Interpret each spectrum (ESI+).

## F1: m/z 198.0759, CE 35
(152.0707,100) (C8H10NO2+ (loss of CH2O2)); (180.0658,53) (C9H10NO3+ (loss of H2O)); (138.0551,38) (C7H8NO2+ (loss of C2H4O2)); (97.1018,31); (107.0858,26) (C8H11+ (loss of CHNO4)); (135.1167,25); (198.0764,25) (C9H12NO4+ (precursor)); (69.0706,23) (C5H9+); (83.0859,23) (C6H11+); (192.0075,18)
Assignment: Ion C9H12NO4+, likely [M+H]+ of C9H11NO4; structure open. Confidence 0.72. The spectrum may be mixed. Observed at 2.1 min.
Structure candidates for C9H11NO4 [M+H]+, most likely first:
  CC(=O)C1=C(C)NC(=O)C1CC(=O)O (0.04)
  3-(5-hydroxy-3-methyl-4-oxo-3H-pyridin-6-yl)propanoic acid, CC1C=NC(CCC(=O)O)=C(O)C1=O (0.04)
  O=C(O)CCCCN1C(=O)C=CC1=O (0.04)
  something else (0.88)

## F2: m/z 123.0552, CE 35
(123.0554,100) (C6H7N2O+ (precursor)); (80.0500,10) (C5H6N+ (loss of HNCO)); (96.0447,3) (C5H6NO+ (loss of HCN)); (106.0289,1) (C6H4NO+ (loss of NH3))
Assignment: [M+H]+ of C6H6N2O; probably Nicotinamide, NC(=O)c1cccnc1 or a near isomer. Confidence 0.76. Observed at 2.8 min.
Structure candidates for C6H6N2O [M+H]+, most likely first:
  Nicotinamide, NC(=O)c1cccnc1 (0.46)
  something else (0.54)

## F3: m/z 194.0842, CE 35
(194.0842,100) (C7H16NO3S+ (precursor)); (72.0814,99) (C4H10N+); (123.0110,37) (C3H7O3S+ (loss of C4H9N)); (153.0661,15); (71.0735,11); (164.0366,8); (91.0546,6) (C7H7+); (148.1123,5); (88.0092,5); (59.0498,5) (C3H7O+); (109.9791,5); (142.1719,5); (70.0654,5) (C4H8N+); (81.0177,4); (144.1165,4); (68.0411,4); (135.0444,4)
Assignment: Tentative composition C7H16NO3S+. Confidence 0.77. Observed at 2.8 min.

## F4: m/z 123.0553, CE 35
(123.0554,100) (C6H7N2O+ (precursor)); (80.0500,10) (C5H6N+ (loss of HNCO)); (96.0448,3) (C5H6NO+ (loss of HCN)); (81.0703,1); (106.0290,1) (C6H4NO+ (loss of NH3)); (67.0548,1) (C5H7+ (loss of CN2O))
Assignment: [M+H]+ of C6H6N2O; probably Nicotinamide, NC(=O)c1cccnc1 or a near isomer. Confidence 0.76. Observed at 2.5 min.
Structure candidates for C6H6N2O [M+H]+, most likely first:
  Nicotinamide, NC(=O)c1cccnc1 (0.46)
  something else (0.54)

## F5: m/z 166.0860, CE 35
(93.0703,100) (C7H9+ (loss of C2H3NO2)); (124.0870,98); (138.1277,69); (96.0811,41) (C6H10N+ (loss of C3H2O2)); (82.0656,35) (C5H8N+ (loss of C4H4O2)); (120.0810,33) (C8H10N+ (loss of CH2O2)); (79.0548,31) (C6H7+ (loss of C3H5NO2)); (121.1013,29); (166.0862,27) (C9H12NO2+ (precursor)); (95.0859,25) (C7H11+ (loss of C2HNO2)); (81.0704,23) (C6H9+ (loss of C3H3NO2)); (67.0549,16) (C5H7+ (loss of C4H5NO2)); (107.0858,11) (C8H11+ (loss of CHNO2)); (149.0960,9); (83.0734,8); (69.0705,8) (C5H9+ (loss of C4H3NO2)); (110.0968,7) (C7H12N+ (loss of C2O2)); (70.0658,7) (C4H8N+ (loss of C5H4O2))
Assignment: Tentative composition C9H12NO2+. Confidence 0.87. The spectrum may be mixed. Observed at 2.1 min.

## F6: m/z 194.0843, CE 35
(72.0814,100) (C4H10N+); (194.0845,95) (C7H16NO3S+ (precursor)); (123.0113,31) (C3H7O3S+ (loss of C4H9N)); (147.0811,11); (164.0380,9) (C5H10NO3S+ (loss of C2H6)); (71.0738,7); (148.1128,4)
Assignment: Tentative composition C7H16NO3S+. Confidence 0.77. Observed at 3.4 min.

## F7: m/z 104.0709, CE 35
(58.0659,100) (C3H8N+ (loss of CH2O2)); (60.0814,58) (C3H10N+ (loss of CO2)); (58.0447,43)
Assignment: Tentative composition C4H10NO2+. Confidence 0.78. Observed at 1.7 min.
Structure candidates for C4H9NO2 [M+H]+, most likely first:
  N-Ethylglycine, CCNCC(=O)O (0.31)
  Dimethylglycine, CN(C)CC(=O)O (0.06)
  something else (0.63)

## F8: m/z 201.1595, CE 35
(184.1331,100) (C10H18NO2+ (loss of NH3)); (121.1013,36) (C9H13+ (loss of CH8N2O2)); (139.1116,27) (C9H15O+ (loss of CH6N2O)); (156.1383,19) (C9H18NO+ (loss of CH3NO)); (138.1276,19) (C9H16N+ (loss of CH5NO2)); (149.0961,9); (97.1014,9) (C7H13+); (81.0704,7) (C6H9+); (93.0703,5) (C7H9+); (107.0857,4) (C8H11+ (loss of C2H10N2O2)); (111.1171,4); (167.1066,4); (185.1175,4); (95.0858,4); (69.0703,3); (97.0650,3); (100.0760,3); (131.0855,3)
Assignment: [M+H]+ of C10H20N2O2; best candidate, uncertain: decanediamide, NC(=O)CCCCCCCCC(N)=O. Class: Fatty Acyls. Confidence 0.63. Observed at 2.2 min.
Structure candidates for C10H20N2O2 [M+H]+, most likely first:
  decanediamide, NC(=O)CCCCCCCCC(N)=O (0.63)
  2-methylnonanediamide, CC(CCCCCCC(N)=O)C(N)=O (0.03)
  something else (0.34)

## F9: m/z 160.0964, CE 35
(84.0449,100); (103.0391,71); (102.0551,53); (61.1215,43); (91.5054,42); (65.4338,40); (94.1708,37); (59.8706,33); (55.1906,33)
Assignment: Ion formula C7H14NO3+; adduct and structure open. Much of the strong signal is not assigned to this ion. The spectrum may be mixed. Observed at 2.9 min.

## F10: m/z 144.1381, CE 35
(86.0969,100) (C5H12N+ (loss of C3H6O)); (72.0813,22) (C4H10N+ (loss of C4H8O)); (70.9423,16); (52.9728,14)
Assignment: Ion C8H18NO+, likely [M+H]+ of C8H17NO; structure open. Confidence 0.73. Observed at 2.0 min.
Structure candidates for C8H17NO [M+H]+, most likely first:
  4-(propylamino)pentan-2-one, CCCNC(C)CC(C)=O (0.11)
  something else (0.89)

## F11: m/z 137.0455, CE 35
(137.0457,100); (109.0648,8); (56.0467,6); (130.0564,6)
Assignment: Tentative composition C5H5N4O+. Observed at 3.0 min.

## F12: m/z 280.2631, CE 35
(95.0859,100) (C7H11+); (81.0704,91) (C6H9+); (83.0861,71) (C6H11+); (109.1015,67) (C8H13+); (69.0705,59) (C5H9+); (97.1016,52) (C7H13+); (67.0549,39) (C5H7+); (245.2260,37) (C18H29+ (loss of H2O + NH3)); (263.2367,30) (C18H31O+ (loss of NH3)); (121.1012,29) (C9H13+); (133.1011,27) (C10H13+); (123.1169,26) (C9H15+); (107.0857,25) (C8H11+); (135.1169,23) (C10H15+); (114.0916,23) (C6H12NO+); (147.1165,22) (C11H15+); (161.1325,19); (119.0855,18) (C9H11+)
Assignment: A weak lead: FA 18:2 amide, C18H33NO, [M+H]+. Confidence 0.66. Observed at 1.9 min.

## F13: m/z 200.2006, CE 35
(200.2007,100) (C12H26NO+ (precursor)); (88.0762,22) (C4H10NO+); (102.0916,14) (C5H12NO+ (loss of C7H14)); (74.0606,5) (C3H8NO+); (116.1073,4) (C6H14NO+ (loss of C6H12)); (57.0706,3) (C4H9+); (95.0862,3) (C7H11+); (71.0860,3) (C5H11+); (69.0704,2) (C5H9+); (130.1226,2) (C7H16NO+ (loss of C5H10)); (71.0496,2) (C4H7O+); (81.0703,2) (C6H9+); (97.1015,1) (C7H13+); (83.0860,1) (C6H11+); (100.0758,1) (C5H10NO+); (67.0549,1) (C5H7+); (85.1014,1); (173.0130,1)
Assignment: [M+H]+ of C12H25NO; probably Dodecanamide, CCCCCCCCCCCC(N)=O or a near isomer. Confidence 0.81. Observed at 1.9 min.
Structure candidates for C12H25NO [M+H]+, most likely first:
  Dodecanamide, CCCCCCCCCCCC(N)=O (0.81)
  something else (0.19)

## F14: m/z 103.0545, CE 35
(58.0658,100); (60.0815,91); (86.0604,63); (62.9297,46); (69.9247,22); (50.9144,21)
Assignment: Tentative composition C8H7+. May be an in-source fragment. Much of the strong signal is not assigned to this ion. Observed at 3.5 min.

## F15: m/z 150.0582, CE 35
(104.0532,100) (C4H10NS+ (loss of CH2O2)); (133.0318,97) (C5H9O2S+ (loss of NH3)); (79.9128,44); (119.8684,40)
Assignment: Ion C5H12NO2S+, likely [M+H]+ of C5H11NO2S; structure open. Confidence 0.88. The spectrum may be mixed. Observed at 2.1 min.
Structure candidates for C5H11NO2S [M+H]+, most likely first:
  Methionine, CSCCC(N)C(=O)O (0.44)
  2-amino-2-methyl-3-methylsulfanylpropanoic acid, CSCC(C)(N)C(=O)O (0.04)
  something else (0.52)

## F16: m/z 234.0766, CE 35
(144.9929,100) (C3H6NaO3S+ (loss of C4H11NO)); (234.0766,34) (C7H17NNaO4S+ (precursor)); (186.0195,19); (112.0736,18) (C4H11NNaO+); (163.0033,4) (C3H8NaO4S+ (loss of C4H9N)); (203.9133,2)
Assignment: [M+Na]+ of C7H17NO4S; best candidate, uncertain: C[N+](C)(CCO)CCCS(=O)(=O)[O-]. Confidence 0.53. Observed at 2.2 min.
Structure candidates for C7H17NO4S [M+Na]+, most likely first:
  C[N+](C)(CCO)CCCS(=O)(=O)[O-] (0.53)
  something else (0.47)

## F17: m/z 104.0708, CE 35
(60.0815,100) (C3H10N+ (loss of CO2)); (58.0659,74) (C3H8N+ (loss of CH2O2)); (104.0708,57) (C4H10NO2+ (precursor)); (62.9297,39); (86.0604,31) (C4H8NO+ (loss of H2O)); (79.9750,13)
Assignment: Tentative composition C4H10NO2+. Confidence 0.90. Observed at 2.6 min.
Structure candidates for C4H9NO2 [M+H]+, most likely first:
  4-(aminomethyl)oxetan-2-ol, NCC1CC(O)O1 (0.19)
  1-amino-1-hydroxybutan-2-one, CCC(=O)C(N)O (0.03)
  Dimethylglycine, CN(C)CC(=O)O (0.03)
  something else (0.75)

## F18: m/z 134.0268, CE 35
(88.0220,100) (C3H6NS+ (loss of CH2O2)); (134.0270,19) (C4H8NO2S+ (precursor)); (105.0009,3); (58.9957,3); (86.9904,3)
Assignment: [M+H]+ of C4H7NO2S; best candidate, uncertain: Thiazolidine-4-carboxylic acid, O=C(O)C1CSCN1. Confidence 0.56. Observed at 2.7 min.
Structure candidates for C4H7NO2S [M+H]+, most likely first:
  Thiazolidine-4-carboxylic acid, O=C(O)C1CSCN1 (0.56)
  something else (0.44)

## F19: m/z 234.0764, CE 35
(144.9928,100) (C3H6NaO3S+ (loss of C4H11NO)); (234.0766,33) (C7H17NNaO4S+ (precursor)); (112.0734,17) (C4H11NNaO+); (186.0198,14); (57.0558,2); (55.0612,2)
Assignment: [M+Na]+ of C7H17NO4S; best candidate, uncertain: C[N+](C)(CCO)CCCS(=O)(=O)[O-]. Confidence 0.53. Observed at 2.6 min.
Structure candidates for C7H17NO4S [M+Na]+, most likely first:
  C[N+](C)(CCO)CCCS(=O)(=O)[O-] (0.53)
  something else (0.47)

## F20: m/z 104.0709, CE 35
(60.0815,100) (C3H10N+ (loss of CO2)); (58.0658,52) (C3H8N+ (loss of CH2O2)); (86.0604,42) (C4H8NO+ (loss of H2O)); (104.0709,33) (C4H10NO2+ (precursor)); (61.0113,19); (62.9298,12)
Assignment: Ion formula C4H10NO2+; adduct and structure open. A better scan would help confirm this. Confidence 0.95. The spectrum may be mixed. Observed at 2.2 min.
Structure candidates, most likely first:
  gamma-Butyrolactone, O=C1CCCO1 as [M+NH4]+ (0.22)
  propylcarbamic acid, CCCNC(=O)O as [M+H]+ (0.04)
  4-(aminomethyl)oxetan-2-ol, NCC1CC(O)O1 as [M+H]+ (0.03)
  something else (0.71)

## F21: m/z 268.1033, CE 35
(136.0617,100) (C5H6N5+)
Assignment: Tentatively Adenosine, Nc1ncnc2c1ncn2C1OC(CO)C(O)C1O or a related isomer (C10H13N5O4, [M+H]+). Confidence 0.60. Observed at 3.2 min.
Structure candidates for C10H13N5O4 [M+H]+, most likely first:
  Adenosine, Nc1ncnc2c1ncn2C1OC(CO)C(O)C1O (0.46)
  something else (0.54)

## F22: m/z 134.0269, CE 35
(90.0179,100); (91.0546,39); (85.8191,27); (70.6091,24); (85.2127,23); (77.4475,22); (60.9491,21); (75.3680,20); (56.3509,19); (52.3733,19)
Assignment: Tentative composition C4H8NO2S+. Much of the strong signal is not assigned to this ion. Observed at 3.1 min.

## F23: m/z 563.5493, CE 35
(97.1016,100) (C7H13+); (83.0860,99) (C6H11+); (69.0705,75) (C5H9+); (95.0859,58) (C7H11+); (111.1171,52) (C8H15+); (135.1168,47) (C10H15+); (81.0704,47) (C6H9+); (121.1013,44) (C9H13+); (114.0916,40) (C6H12NO+); (100.0761,40) (C5H10NO+); (109.1015,38) (C8H13+); (247.2419,38) (C18H31+); (282.2788,35) (C18H36NO+); (71.0862,32) (C5H11+); (149.1324,31) (C11H17+); (111.0807,29) (C7H11O+); (97.0652,27) (C6H9O+); (107.0858,24) (C8H11+)
Assignment: Ion formula C36H71N2O2+; adduct and structure open. A better scan would help confirm this. Confidence 0.98. Observed at 1.7 min.

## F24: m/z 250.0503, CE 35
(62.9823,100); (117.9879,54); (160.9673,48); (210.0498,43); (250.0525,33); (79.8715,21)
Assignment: Ion formula C7H17KNO4S+; adduct and structure open. Another ion of the same compound would help confirm this. Much of the strong signal is not assigned to this ion. Observed at 3.3 min.

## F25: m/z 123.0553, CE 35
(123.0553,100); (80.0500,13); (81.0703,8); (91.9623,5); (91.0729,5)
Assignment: Tentative composition C6H7N2O+. Observed at 3.2 min.

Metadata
Source: Mus musculus
Mass spectrometer: Thermo Q Exactive Orbitrap
Study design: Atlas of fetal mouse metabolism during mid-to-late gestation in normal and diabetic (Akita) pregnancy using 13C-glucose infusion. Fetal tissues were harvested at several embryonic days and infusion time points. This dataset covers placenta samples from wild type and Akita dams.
Preparation in this study: Tissue homogenized in cold 80% methanol, dried, reconstituted in 50% acetonitrile; HILIC (ZIC-pHILIC) on Vanquish UHPLC with Q Exactive, polarity switching, 13C-glucose tracing.
Sample metadata: material: placenta; genotype: wild type; method: HILIC, polarity switching, 13C-glucose tracing; chromatography: HILIC; SeQuant ZIC-HILIC (150 x 2.1mm,5um)
Dataset: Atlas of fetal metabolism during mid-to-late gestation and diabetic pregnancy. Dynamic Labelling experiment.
